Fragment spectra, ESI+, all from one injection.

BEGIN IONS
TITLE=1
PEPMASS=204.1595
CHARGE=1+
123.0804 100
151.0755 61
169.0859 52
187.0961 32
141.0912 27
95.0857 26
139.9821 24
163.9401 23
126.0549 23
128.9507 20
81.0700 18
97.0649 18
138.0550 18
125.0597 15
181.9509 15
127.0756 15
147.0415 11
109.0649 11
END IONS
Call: Likely formula C10H18O3 ([M+NH4]+, ion C10H22NO3+). Some main peaks are unassigned, so the spectrum may be mixed. Elutes at 86 s.

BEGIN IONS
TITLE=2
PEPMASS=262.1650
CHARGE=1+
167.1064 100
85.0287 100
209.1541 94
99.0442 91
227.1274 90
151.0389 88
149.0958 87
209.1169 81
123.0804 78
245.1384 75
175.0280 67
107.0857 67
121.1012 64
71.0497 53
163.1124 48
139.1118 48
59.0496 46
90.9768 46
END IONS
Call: Likely formula C12H20O5 ([M+NH4]+, ion C12H24NO5+). Elutes at 125 s.
Peak assignments: 245.1384 C12H21O5+; 227.1274 C12H19O4+; 209.1169 C12H17O3+; 167.1064 C10H15O2+; 163.1124 C11H15O+; 149.0958 C10H13O+; 139.1118 C9H15O+; 123.0804 C8H11O+; 121.1012 C9H13+; 107.0857 C8H11+; 99.0442 C5H7O2+; 85.0287 C4H5O2+; 71.0497 C4H7O+; 59.0496 C3H7O+

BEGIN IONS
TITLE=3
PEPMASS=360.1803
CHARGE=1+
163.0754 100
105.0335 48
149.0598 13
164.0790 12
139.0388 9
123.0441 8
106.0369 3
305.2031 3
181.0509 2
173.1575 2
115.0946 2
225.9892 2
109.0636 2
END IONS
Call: [M+NH4]+ of C20H22O5; best candidate, uncertain: Di(propylene glycol) dibenzoate, CC(COCC(C)OC(=O)c1ccccc1)OC(=O)c1ccccc1. Likely class: Benzene and substituted derivatives. Elutes at 89 s.
Candidates for C20H22O5 [M+NH4]+, with the chance of each: Di(propylene glycol) dibenzoate, CC(COCC(C)OC(=O)c1ccccc1)OC(=O)c1ccccc1, p=0.61; 2-(2-benzoyloxypropoxy)propyl benzoate, CC(COC(=O)c1ccccc1)OCC(C)OC(=O)c1ccccc1, p=0.14; 2-(1-benzoyloxypropan-2-yloxy)propyl benzoate, CC(COC(=O)c1ccccc1)OC(C)COC(=O)c1ccccc1, p=0.06; 3-(3-benzoyloxypropoxy)propyl benzoate, O=C(OCCCOCCCOC(=O)c1ccccc1)c1ccccc1, p=0.04; other, p=0.15
Peak assignments: 163.0754 C10H11O2+; 149.0598 C9H9O2+; 139.0388 C7H7O3+; 123.0441 C7H7O2+; 105.0335 C7H5O+

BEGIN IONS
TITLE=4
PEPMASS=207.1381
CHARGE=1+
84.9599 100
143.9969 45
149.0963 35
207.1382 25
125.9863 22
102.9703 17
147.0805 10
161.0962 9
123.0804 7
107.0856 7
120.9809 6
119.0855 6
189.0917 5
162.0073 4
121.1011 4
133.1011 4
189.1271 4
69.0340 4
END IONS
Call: Likely formula C13H18O2 ([M+H]+, ion C13H19O2+). Some main peaks are unassigned, so the spectrum may be mixed. Elutes at 118 s.

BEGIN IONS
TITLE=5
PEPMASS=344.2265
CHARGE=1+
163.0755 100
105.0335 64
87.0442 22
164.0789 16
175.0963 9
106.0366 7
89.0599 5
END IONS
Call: [M+NH4]+ of C14H30O8, probably heptaethylene glycol, OCCOCCOCCOCCOCCOCCOCCO. Likely class: Organooxygen compounds. Elutes at 87 s.
Candidates for C14H30O8 [M+NH4]+, with the chance of each: heptaethylene glycol, OCCOCCOCCOCCOCCOCCOCCO, p=0.73; other, p=0.27
Peak assignments: 175.0963 C8H15O4+; 163.0755 C10H11O2+; 105.0335 C7H5O+; 89.0599 C4H9O2+ (*CCOCCO); 87.0442 C4H7O2+

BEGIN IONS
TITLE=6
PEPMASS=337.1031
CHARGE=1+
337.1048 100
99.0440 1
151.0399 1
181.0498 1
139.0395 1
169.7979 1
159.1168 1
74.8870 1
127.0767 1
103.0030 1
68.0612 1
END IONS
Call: [M+Na]+ of C18H18O5; best candidate, uncertain: Diethylene glycol dibenzoate, O=C(OCCOCCOC(=O)c1ccccc1)c1ccccc1. This ion alone may not settle the call. Elutes at 110 s.
Peak assignments: 337.1048 C18H18NaO5+ (precursor); 181.0498 C9H9O4+; 159.1168 C12H15+; 151.0399 C8H7O3+; 139.0395 C7H7O3+; 103.0030 C3H3O4+; 99.0440 C5H7O2+

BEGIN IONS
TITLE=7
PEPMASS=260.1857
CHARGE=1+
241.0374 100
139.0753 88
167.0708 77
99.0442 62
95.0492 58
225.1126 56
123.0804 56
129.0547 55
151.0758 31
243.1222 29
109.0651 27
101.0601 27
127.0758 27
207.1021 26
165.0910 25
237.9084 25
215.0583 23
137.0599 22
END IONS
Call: Likely formula C13H22O4 ([M+NH4]+, ion C13H26NO4+). This scan alone may not settle the call. Elutes at 95 s.
Peak assignments: 165.0910 C10H13O2+; 139.0753 C8H11O2+; 137.0599 C8H9O2+; 129.0547 C6H9O3+; 127.0758 C7H11O2+; 123.0804 C8H11O+; 109.0651 C7H9O+; 101.0601 C5H9O2+; 99.0442 C5H7O2+; 95.0492 C6H7O+

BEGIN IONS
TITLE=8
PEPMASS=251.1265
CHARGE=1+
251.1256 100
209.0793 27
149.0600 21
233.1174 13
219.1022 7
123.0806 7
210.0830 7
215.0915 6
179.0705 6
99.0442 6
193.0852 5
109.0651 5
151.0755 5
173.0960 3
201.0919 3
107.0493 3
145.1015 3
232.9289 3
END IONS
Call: Mass differences fit C3H6 to 209.0793. Fragments with one fitting formula: 145.1015 C11H13+. Elutes at 113 s.

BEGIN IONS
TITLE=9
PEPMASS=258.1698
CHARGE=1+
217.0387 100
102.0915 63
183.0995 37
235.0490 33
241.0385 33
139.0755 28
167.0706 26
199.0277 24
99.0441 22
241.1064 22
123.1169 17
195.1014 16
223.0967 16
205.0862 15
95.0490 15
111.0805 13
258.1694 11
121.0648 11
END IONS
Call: Ion formula probably C13H24NO4+. This scan alone may not settle the call. Elutes at 97 s.

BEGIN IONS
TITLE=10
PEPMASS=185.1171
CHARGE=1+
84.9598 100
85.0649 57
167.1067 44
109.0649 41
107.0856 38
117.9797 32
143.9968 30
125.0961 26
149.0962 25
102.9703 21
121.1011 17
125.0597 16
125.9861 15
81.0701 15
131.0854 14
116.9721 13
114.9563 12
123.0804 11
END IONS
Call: Likely formula C10H16O3 ([M+H]+, ion C10H17O3+). Elutes at 85 s.
Peak assignments: 167.1067 C10H15O2+; 149.0962 C10H13O+; 131.0854 C10H11+; 125.0961 C8H13O+; 125.0597 C7H9O2+; 123.0804 C8H11O+; 121.1011 C9H13+; 109.0649 C7H9O+; 107.0856 C8H11+; 85.0649 C5H9O+; 81.0701 C6H9+

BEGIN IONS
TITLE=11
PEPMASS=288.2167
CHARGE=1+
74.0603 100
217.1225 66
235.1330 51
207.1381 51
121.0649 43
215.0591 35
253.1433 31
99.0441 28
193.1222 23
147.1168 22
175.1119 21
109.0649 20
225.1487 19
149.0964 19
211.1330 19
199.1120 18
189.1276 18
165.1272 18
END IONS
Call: Ion formula probably C15H30NO4+. This scan alone may not settle the call. Elutes at 122 s.
Peak assignments: 225.1487 C13H21O3+; 211.1330 C12H19O3+; 207.1381 C13H19O2+; 193.1222 C12H17O2+; 189.1276 C13H17O+; 175.1119 C12H15O+; 149.0964 C10H13O+; 147.1168 C11H15+; 121.0649 C8H9O+; 109.0649 C7H9O+; 99.0441 C5H7O2+

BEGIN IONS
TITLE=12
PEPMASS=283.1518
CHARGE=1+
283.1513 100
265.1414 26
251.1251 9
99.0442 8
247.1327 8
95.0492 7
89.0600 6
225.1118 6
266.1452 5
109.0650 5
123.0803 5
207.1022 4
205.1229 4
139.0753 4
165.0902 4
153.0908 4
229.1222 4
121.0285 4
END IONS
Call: Mass differences fit H2O to 265.1414, CH4O to 251.1251. Fragments with one fitting formula: 89.0600 C4H9O2+. Often a marker: 89.0600 (polyethylene glycol unit); isomers are possible. Ranked ion formulas (unconfirmed): C13H24NaO5+ (81% of fragment height). Elutes at 123 s.

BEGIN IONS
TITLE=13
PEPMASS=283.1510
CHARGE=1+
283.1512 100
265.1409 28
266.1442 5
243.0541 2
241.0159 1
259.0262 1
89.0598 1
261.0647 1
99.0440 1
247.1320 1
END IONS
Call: Likely formula C13H24O5 ([M+Na]+, ion C13H24NaO5+). Elutes at 112 s.
Peak assignments: 283.1512 C13H24NaO5+ (precursor); 265.1409 C13H22NaO4+

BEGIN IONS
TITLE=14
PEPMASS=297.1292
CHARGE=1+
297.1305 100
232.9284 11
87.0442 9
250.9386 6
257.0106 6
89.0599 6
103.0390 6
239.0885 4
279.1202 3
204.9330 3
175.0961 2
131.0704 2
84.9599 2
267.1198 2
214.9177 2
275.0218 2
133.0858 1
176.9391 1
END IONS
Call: Ion formula probably C13H22NaO6+. This scan alone may not settle the call. Elutes at 95 s.
Peak assignments: 297.1305 C13H22NaO6+ (precursor); 279.1202 C13H20NaO5+; 267.1198 C12H20NaO5+; 239.0885 C10H16NaO5+; 175.0961 C8H15O4+; 133.0858 C6H13O3+; 131.0704 C6H11O3+; 103.0390 C4H7O3+; 89.0599 C4H9O2+; 87.0442 C4H7O2+

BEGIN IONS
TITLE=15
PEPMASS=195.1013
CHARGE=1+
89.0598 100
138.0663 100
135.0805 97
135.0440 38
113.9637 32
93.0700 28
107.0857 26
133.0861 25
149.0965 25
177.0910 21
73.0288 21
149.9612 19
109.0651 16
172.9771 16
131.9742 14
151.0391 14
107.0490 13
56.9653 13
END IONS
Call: Likely formula C11H14O3 ([M+H]+, ion C11H15O3+). Elutes at 97 s.
Peak assignments: 177.0910 C11H13O2+; 151.0391 C8H7O3+; 149.0965 C10H13O+; 135.0805 C9H11O+; 135.0440 C8H7O2+; 109.0651 C7H9O+; 107.0857 C8H11+; 107.0490 C7H7O+; 93.0700 C7H9+; 73.0288 C3H5O2+

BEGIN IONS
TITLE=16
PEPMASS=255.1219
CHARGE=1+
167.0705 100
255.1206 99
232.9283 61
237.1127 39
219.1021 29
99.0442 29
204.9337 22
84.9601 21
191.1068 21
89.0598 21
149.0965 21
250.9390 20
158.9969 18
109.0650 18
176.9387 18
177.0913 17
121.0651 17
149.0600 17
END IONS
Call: Mass differences fit H2O to 237.1127, 2 H2O to 219.1021, CH2O2 + H2O to 191.1068, C6H10O4 to 109.0650. Fragments with one fitting formula: 89.0598 C4H9O2+. Often a marker: 89.0598 (polyethylene glycol unit); isomers are possible. Elutes at 109 s.

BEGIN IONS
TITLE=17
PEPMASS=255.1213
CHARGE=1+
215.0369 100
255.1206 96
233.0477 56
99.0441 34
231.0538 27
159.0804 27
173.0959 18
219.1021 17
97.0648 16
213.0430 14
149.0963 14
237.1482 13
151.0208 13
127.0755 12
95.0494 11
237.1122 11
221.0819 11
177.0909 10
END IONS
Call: Not annotated. Elutes at 123 s.

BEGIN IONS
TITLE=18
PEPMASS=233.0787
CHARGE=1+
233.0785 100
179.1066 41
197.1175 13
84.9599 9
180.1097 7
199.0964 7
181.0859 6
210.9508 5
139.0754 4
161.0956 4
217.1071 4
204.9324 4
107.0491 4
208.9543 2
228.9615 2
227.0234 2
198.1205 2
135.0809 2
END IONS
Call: Ion formula probably C11H14NaO4+. This scan alone may not settle the call. Elutes at 92 s.

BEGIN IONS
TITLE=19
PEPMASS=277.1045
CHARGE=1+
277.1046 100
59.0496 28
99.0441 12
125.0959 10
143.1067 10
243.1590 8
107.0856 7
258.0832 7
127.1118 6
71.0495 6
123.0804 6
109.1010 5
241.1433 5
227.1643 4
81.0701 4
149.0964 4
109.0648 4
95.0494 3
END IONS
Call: Ion formula probably C13H18NaO5+. This scan alone may not settle the call. Elutes at 129 s.
Peak assignments: 277.1046 C13H18NaO5+ (precursor); 149.0964 C10H13O+; 143.1067 C8H15O2+; 127.1118 C8H15O+; 125.0959 C8H13O+; 123.0804 C8H11O+; 109.1010 C8H13+; 109.0648 C7H9O+; 107.0856 C8H11+; 99.0441 C5H7O2+; 95.0494 C6H7O+; 81.0701 C6H9+; 71.0495 C4H7O+; 59.0496 C3H7O+

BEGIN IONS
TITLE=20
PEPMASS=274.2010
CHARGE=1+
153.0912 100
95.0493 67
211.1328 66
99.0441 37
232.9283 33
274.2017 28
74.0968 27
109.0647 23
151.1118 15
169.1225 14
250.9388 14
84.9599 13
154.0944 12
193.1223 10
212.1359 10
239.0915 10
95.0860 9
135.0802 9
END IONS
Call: Ion formula probably C14H28NO4+. Elutes at 100 s.
Peak assignments: 274.2017 C14H28NO4+ (precursor); 211.1328 C12H19O3+; 193.1223 C12H17O2+; 169.1225 C10H17O2+; 135.0802 C9H11O+; 109.0647 C7H9O+; 99.0441 C5H7O2+; 95.0860 C7H11+; 95.0493 C6H7O+

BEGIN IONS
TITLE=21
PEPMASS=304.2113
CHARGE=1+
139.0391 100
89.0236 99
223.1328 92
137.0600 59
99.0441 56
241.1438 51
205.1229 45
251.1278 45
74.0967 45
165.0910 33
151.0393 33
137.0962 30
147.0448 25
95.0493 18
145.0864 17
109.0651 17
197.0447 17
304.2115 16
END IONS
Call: Ion formula probably C15H30NO5+. This ion alone may not settle the call. Elutes at 107 s.
Peak assignments: 304.2115 C15H30NO5+ (precursor); 241.1438 C13H21O4+; 223.1328 C13H19O3+; 205.1229 C13H17O2+; 165.0910 C10H13O2+; 151.0393 C8H7O3+; 147.0448 C9H7O2+; 145.0864 C7H13O3+; 139.0391 C7H7O3+; 137.0962 C9H13O+; 137.0600 C8H9O2+; 109.0651 C7H9O+; 99.0441 C5H7O2+; 95.0493 C6H7O+; 89.0236 C3H5O3+; 74.0967 C4H12N+

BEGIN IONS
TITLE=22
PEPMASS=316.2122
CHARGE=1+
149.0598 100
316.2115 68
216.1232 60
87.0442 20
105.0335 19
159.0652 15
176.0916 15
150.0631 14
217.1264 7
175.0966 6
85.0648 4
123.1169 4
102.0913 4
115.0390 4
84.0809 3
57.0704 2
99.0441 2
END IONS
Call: Likely formula C16H29NO5 ([M+H]+, ion C16H30NO5+). This scan alone may not settle the call. Elutes at 87 s.
Candidates for C16H29NO5 [M+H]+, with the chance of each: COC(=O)CCC(=O)OCCN1C(C)(C)CC(O)CC1(C)C, p=0.44; C=C(CC(=O)OC)OOCCN1C(C)(C)CC(O)CC1(C)C, p=0.05; COC(=O)CCC(=O)OCCN1C(C)(C)CCC(O)C1(C)C, p=0.03; other, p=0.48
Peak assignments: 316.2115 C16H30NO5+ (precursor); 216.1232 C10H18NO4+; 176.0916 C7H14NO4+; 175.0966 C8H15O4+; 159.0652 C7H11O4+; 149.0598 C9H9O2+; 105.0335 C7H5O+; 87.0442 C4H7O2+

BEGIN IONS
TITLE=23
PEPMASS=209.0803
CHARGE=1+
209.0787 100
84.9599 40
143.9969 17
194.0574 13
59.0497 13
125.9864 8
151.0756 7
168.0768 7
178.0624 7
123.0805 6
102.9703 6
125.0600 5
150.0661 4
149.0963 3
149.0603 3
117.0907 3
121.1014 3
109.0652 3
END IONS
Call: Mass differences fit C3H2O3 to 123.0805. Fragments with one fitting formula: 121.1014 C9H13+, 59.0497 C3H7O+. Elutes at 103 s.

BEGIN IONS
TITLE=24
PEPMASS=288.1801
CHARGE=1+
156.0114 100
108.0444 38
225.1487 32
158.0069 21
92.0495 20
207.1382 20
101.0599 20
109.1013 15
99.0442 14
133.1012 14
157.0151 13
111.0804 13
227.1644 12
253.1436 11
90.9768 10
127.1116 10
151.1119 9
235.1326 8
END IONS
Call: Ion formula probably C14H26NO5+. This scan alone may not settle the call. Elutes at 130 s.
Peak assignments: 253.1436 C14H21O4+; 235.1326 C14H19O3+; 227.1644 C13H23O3+; 225.1487 C13H21O3+; 207.1382 C13H19O2+; 151.1119 C10H15O+; 133.1012 C10H13+; 127.1116 C8H15O+; 111.0804 C7H11O+; 109.1013 C8H13+; 101.0599 C5H9O2+; 99.0442 C5H7O2+

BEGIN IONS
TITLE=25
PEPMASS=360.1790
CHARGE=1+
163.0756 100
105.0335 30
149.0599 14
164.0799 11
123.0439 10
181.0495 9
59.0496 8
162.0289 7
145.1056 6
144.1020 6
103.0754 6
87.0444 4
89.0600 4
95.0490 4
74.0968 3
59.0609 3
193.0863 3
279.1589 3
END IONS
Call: [M+NH4]+ of C20H22O5; best candidate, uncertain: Di(propylene glycol) dibenzoate, CC(COCC(C)OC(=O)c1ccccc1)OC(=O)c1ccccc1. Likely class: Benzene and substituted derivatives. Elutes at 115 s.
Candidates for C20H22O5 [M+NH4]+, with the chance of each: Di(propylene glycol) dibenzoate, CC(COCC(C)OC(=O)c1ccccc1)OC(=O)c1ccccc1, p=0.58; 2-(2-benzoyloxypropoxy)propyl benzoate, CC(COC(=O)c1ccccc1)OCC(C)OC(=O)c1ccccc1, p=0.14; 2-(1-benzoyloxypropan-2-yloxy)propyl benzoate, CC(COC(=O)c1ccccc1)OC(C)COC(=O)c1ccccc1, p=0.06; 3-(3-benzoyloxypropoxy)propyl benzoate, O=C(OCCCOCCCOC(=O)c1ccccc1)c1ccccc1, p=0.04; other, p=0.18
Peak assignments: 181.0495 C9H9O4+; 163.0756 C10H11O2+; 149.0599 C9H9O2+; 123.0439 C7H7O2+; 105.0335 C7H5O+; 103.0754 C5H11O2+; 59.0496 C3H7O+

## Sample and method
Organism or sample type: Homo sapiens
MS platform: Q Exactive
Extract: ethanol-water (9:1)
Material: arm skin swab
Time: day 5
Method: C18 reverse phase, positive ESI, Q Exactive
